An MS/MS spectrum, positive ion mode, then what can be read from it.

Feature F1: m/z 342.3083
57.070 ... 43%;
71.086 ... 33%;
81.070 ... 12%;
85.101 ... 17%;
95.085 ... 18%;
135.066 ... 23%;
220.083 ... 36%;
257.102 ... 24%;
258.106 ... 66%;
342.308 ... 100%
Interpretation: Tentative composition C21H41O3+. What was isolated is the M+1 isotope of that ion. RT 510 s.

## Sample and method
Source given for the study: environmental samples
Acquired on: Q Exactive
Method: C18 reversed-phase, positive mode, Q Exactive DDA
Title: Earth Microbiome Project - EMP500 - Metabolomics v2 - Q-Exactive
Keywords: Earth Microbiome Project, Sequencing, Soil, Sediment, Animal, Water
